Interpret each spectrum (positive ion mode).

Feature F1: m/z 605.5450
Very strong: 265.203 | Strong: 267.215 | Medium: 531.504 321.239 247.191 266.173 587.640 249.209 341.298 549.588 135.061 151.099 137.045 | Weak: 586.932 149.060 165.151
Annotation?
Tentative composition C39H73O4+. This scan alone may not settle the call. Retention 3335 s.

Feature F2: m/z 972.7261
Very strong: 630.652 648.653 [C47H84+•] | Strong: 810.724 | Medium: 632.693 618.664 792.693 | Weak: 264.227
Best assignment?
Tentative composition C54H102NO13+. This scan alone may not settle the call. Retention 3337 s.

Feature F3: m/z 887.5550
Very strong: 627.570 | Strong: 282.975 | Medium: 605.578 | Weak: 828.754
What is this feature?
Composition C45H85NaO13P+; not identified further. This scan alone may not settle the call. Retention 3357 s.

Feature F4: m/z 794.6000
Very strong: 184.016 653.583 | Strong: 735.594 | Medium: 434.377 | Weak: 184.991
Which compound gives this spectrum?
Tentative composition C46H85NO7P+. This scan alone may not settle the call. Retention 3363 s.

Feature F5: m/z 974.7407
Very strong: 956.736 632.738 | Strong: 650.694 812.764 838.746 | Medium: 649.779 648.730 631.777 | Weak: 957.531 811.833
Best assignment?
Tentative composition C54H104NO13+. Retention 3406 s.

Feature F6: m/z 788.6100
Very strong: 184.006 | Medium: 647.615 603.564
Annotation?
Tentative composition C44H87NO8P+. This scan alone may not settle the call. Retention 3408 s.

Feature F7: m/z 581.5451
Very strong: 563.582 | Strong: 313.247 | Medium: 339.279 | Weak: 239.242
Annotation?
Tentative composition C37H73O4+. This scan alone may not settle the call. Much of the strong signal is not assigned to this ion. Retention 3415 s.

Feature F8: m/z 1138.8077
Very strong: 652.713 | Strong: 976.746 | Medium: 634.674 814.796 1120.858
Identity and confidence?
Tentative composition C60H116NO18+. This scan alone may not settle the call. Retention 3416 s.

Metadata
Species: Homo sapiens
Mass spectrometer: LTQ Orbitrap Velos
Preparation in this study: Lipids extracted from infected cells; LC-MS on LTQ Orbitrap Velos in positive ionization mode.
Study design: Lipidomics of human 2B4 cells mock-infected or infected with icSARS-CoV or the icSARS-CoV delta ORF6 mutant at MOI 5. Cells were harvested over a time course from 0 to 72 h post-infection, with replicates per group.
Strain: 2B4
Treatment: icSARS-CoV delta ORF6 mutant infection
Material: cells
Dose: MOI 5
Method: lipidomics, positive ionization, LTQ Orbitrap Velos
Time: 24 h post-infection
Data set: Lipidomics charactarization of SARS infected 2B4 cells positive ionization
